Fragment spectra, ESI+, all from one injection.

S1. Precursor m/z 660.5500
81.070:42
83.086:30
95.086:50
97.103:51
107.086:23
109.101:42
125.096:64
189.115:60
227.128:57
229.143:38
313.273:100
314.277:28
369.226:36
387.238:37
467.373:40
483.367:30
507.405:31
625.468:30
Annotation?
Small ions: 109.101 C8H13+, 95.086 C7H11+, 81.070 C6H9+. It comes off at 356 s.

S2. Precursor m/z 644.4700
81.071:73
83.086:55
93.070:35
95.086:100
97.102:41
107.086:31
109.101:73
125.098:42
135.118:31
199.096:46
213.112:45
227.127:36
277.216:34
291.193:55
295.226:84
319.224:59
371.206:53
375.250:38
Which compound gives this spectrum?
Small ions: 109.101 C8H13+, 95.086 C7H11+, 83.086 C6H11+. It comes off at 357 s.

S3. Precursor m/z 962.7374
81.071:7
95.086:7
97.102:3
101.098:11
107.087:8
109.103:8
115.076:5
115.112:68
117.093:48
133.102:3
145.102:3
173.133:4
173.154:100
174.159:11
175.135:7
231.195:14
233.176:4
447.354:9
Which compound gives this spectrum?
Main product ions: 173.154 C10H21O2+, 115.112 C7H15O+. Best ion formula, uncertain: C49H104NO16+. It comes off at 357 s.
Chance of each structure for C49H100O16 [M+NH4]+: CCCCOCC(C)OCC(C)OCC(C)OCC(C)OCC(C)OCC(C)OCC(C)OCC(C)OCC(C)OCC(C)OCC(C)OCC(C)OCC(C)OCC(C)OCC(C)O (in silico) (0.13); other (0.87)

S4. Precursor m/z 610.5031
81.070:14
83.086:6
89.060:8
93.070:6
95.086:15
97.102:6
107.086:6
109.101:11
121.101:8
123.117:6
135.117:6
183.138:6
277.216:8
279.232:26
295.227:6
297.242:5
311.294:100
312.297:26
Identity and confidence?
Best ion formula, uncertain: C36H68NO6+. It comes off at 358 s.

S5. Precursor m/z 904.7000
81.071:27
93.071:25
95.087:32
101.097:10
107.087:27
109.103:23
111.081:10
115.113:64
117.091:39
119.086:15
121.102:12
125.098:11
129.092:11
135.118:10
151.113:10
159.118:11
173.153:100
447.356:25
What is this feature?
Small ions: 129.092 C7H13O2+, 119.086 C9H11+, 111.081 C7H11O+. It comes off at 352 s.

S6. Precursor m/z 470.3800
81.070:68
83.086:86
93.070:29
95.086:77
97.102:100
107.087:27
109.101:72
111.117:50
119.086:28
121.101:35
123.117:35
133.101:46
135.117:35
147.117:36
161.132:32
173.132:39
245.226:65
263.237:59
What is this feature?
Small ions: 97.102 C7H13+, 95.086 C7H11+, 83.086 C6H11+. It comes off at 354 s.

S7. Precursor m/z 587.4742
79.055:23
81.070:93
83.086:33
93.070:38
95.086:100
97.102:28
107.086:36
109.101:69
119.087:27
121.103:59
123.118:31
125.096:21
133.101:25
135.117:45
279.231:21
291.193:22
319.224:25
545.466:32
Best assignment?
Losses from the precursor: C2H2O to 545.466. Small ions: 109.101 C8H13+, 95.086 C7H11+, 81.070 C6H9+. It comes off at 356 s.

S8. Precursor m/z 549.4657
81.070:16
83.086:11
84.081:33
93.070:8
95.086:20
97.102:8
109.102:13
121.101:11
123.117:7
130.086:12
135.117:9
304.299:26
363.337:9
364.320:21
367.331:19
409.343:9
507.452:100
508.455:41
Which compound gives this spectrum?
Small ions: 95.086 C7H11+, 84.081 C5H10N+, 81.070 C6H9+. It comes off at 358 s.

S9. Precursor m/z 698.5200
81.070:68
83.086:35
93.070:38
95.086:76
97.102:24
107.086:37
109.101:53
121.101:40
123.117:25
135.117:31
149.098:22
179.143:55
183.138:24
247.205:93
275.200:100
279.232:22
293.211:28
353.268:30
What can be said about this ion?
Best ion formula, uncertain: C39H72NO9+. It comes off at 354 s.

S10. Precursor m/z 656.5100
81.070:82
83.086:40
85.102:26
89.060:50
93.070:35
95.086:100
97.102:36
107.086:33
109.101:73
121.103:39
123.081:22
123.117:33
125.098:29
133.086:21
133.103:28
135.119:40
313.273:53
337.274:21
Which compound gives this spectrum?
C37H70NO8+; most likely C37H66O8 as [M+NH4]+. No structure assigned. Likely class: Fatty Acyls. It comes off at 355 s.

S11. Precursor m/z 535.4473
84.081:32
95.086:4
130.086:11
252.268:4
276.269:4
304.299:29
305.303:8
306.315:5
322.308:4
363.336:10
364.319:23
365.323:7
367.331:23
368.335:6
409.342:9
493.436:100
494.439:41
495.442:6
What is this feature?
Losses from the precursor: C2H2O to 493.436. Assigned ions: 493.436 C30H57N2O3+, 84.081 C5H10N+. Best ion formula, uncertain: C32H59N2O4+. It comes off at 353 s.

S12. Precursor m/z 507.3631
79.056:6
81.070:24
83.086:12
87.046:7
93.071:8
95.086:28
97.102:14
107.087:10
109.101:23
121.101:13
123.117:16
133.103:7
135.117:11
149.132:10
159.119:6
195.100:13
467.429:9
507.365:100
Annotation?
Best ion formula, uncertain: C28H52NaO6+. It comes off at 357 s.

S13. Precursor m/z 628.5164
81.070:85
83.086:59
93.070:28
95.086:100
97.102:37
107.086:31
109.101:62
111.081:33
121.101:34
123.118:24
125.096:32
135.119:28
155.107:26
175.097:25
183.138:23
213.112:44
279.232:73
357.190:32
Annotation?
Best ion formula, uncertain: C36H70NO7+. This ion alone may not settle the call. It comes off at 353 s.

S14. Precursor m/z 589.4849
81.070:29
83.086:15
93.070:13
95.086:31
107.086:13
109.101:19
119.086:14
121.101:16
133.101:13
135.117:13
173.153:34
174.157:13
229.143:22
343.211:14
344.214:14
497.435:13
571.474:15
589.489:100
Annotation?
Losses from the precursor: H2O to 571.474. Formula candidates: C37H65O5+ (score 0.80, explains 82%). If right, neutral C37H64O5, [M+H]+. Assuming C37H65O5+: fragments: 229.143 C12H21O4+, 173.153 C10H21O2+, 109.101 C8H13+, 95.086 C7H11+, 83.086 C6H11+, 81.070 C6H9+. It comes off at 353 s.

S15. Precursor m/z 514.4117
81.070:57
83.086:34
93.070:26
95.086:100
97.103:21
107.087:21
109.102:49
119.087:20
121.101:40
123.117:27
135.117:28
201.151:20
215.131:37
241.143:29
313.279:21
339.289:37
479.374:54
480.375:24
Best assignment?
Losses from the precursor: H2O + NH3 to 479.374. Best ion formula, uncertain: C29H56NO6+. It comes off at 355 s.

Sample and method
Source given for the study: Homo sapiens
MS platform: Q Exactive
Preparation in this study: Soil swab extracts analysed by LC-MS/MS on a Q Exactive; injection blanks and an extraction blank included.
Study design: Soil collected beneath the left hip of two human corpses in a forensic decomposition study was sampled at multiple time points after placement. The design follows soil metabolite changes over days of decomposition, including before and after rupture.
Material: soil beneath corpse left hip
Setting: pine forest
Time: 14 days since placement
Treatment: corpse decomposition
Health: post rupture
Title: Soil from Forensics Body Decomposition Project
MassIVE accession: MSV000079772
